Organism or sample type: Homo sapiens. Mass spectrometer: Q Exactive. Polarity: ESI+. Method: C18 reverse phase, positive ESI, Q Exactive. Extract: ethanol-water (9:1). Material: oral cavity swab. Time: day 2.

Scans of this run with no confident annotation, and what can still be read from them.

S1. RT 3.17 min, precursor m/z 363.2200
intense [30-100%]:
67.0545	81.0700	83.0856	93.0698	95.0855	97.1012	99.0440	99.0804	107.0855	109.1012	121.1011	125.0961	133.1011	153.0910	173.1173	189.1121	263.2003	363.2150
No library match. Candidate ion formulas, none certain: C18H35O5S+ (100% of fragment height). Low-mass fragments fit 109.1012 C8H13+, 107.0855 C8H11+, 97.1012 C7H13+, 95.0855 C7H11+, 93.0698 C7H9+, 83.0856 C6H11+, 81.0700 C6H9+, 67.0545 C5H7+.

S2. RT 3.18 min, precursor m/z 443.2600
intense [30-100%]:
59.0496 [C3H7O+]	149.0598 [C9H9O2+]	217.1434 [C11H21O4+]	227.1278 [C12H19O4+]
moderate [5-30%]:
81.0700 [C6H9+]	93.0699 [C7H9+]	95.0855 [C7H11+]	97.1012 [C7H13+]	99.0441 [C5H7O2+]	107.0856 [C8H11+]	109.1012 [C8H13+]	123.0804	125.0961	127.1117 [C8H15O+]	135.1168 [C10H15+]	155.1066 [C9H15O2+]	159.0654 [C7H11O4+]	163.1118 [C11H15O+]
Best ion formula, uncertain: C23H39O8+. This ion alone may not settle the call.

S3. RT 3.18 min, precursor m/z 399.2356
intense [30-100%]:
67.0546 [C5H7+]	71.0494 [C4H7O+]	81.0700 [C6H9+]	83.0856 [C6H11+]	93.0699 [C7H9+]	95.0855 [C7H11+]	97.1012 [C7H13+]	99.0441 [C5H7O2+]	107.0855 [C8H11+]	109.1012 [C8H13+]	111.0804 [C7H11O+]	121.1011	123.0804	125.0961	153.0909 [C9H13O2+]	155.1068 [C9H15O2+]	209.1172 [C12H17O3+]	399.2353 [C21H35O7+ (precursor)]
Best ion formula, uncertain: C21H35O7+.

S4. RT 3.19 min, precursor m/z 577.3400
intense [30-100%]:
95.0492 [C6H7O+]	125.0961	143.0856 [C11H11+]	159.1169 [C12H15+]	201.1274 [C14H17O+]	227.1278 [C12H19O4+]	577.3362 [C32H49O9+ (precursor)]
moderate [5-30%]:
81.0700 [C6H9+]	83.0493 [C5H7O+]	93.0699 [C7H9+]	95.0855 [C7H11+]	107.0856 [C8H11+]	117.0699 [C9H9+]	123.0804	131.0856 [C10H11+]	183.1167 [C14H15+]	213.1120 [C11H17O4+]	261.1480 [C16H21O3+]
Best ion formula, uncertain: C32H49O9+. This scan alone may not settle the call.

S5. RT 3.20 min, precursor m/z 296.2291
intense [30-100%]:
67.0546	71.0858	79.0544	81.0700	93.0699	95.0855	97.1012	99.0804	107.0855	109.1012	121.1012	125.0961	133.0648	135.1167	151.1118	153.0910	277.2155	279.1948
Best ion formula, uncertain: C18H31O3+. What was isolated is the M+1 isotope of that ion.

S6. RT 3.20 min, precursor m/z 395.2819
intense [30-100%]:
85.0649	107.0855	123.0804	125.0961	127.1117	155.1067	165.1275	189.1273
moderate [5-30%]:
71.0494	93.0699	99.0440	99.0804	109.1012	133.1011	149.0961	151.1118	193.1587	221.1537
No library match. Candidate ion formulas, none certain: C20H43O5S+ (95% of fragment height); C22H40N2O2P+ (100% of fragment height). Low-mass fragments fit 109.1012 C8H13+, 107.0855 C8H11+, 93.0699 C7H9+.

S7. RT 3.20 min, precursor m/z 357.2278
intense [30-100%]:
81.0700 [C6H9+]	95.0855 [C7H11+]	123.0804	141.0910 [C8H13O2+]	151.0754 [C9H11O2+]
moderate [5-30%]:
67.0546 [C5H7+]	83.0856 [C6H11+]	93.0699 [C7H9+]	97.0648 [C6H9O+]	97.1012 [C7H13+]	99.0804 [C6H11O+]	107.0855 [C8H11+]	109.1012 [C8H13+]	121.1012	125.0961	153.0909 [C9H13O2+]	169.0862 [C9H13O3+]	169.1224 [C10H17O2+]
Best ion formula, uncertain: C19H33O6+. This ion alone may not settle the call.

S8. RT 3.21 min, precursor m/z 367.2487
intense [30-100%]:
107.0855 [C8H11+]	149.0962 [C10H13O+]	275.2001 [C18H27O2+ (loss of C3H8O3)]
moderate [5-30%]:
67.0546 [C5H7+]	79.0544 [C6H7+]	81.0700 [C6H9+]	85.0649 [C5H9O+]	93.0699 [C7H9+]	105.0699 [C8H9+]	107.0491 [C7H7O+]	119.0855 [C9H11+]	125.0961	133.1012	137.0961 [C9H13O+]	147.1168 [C11H15+]	163.1118 [C11H15O+]	276.2035	349.2375 [C21H33O4+ (loss of H2O)]
A weak lead: MG 18:4;O, C21H34O5, [M+H]+.
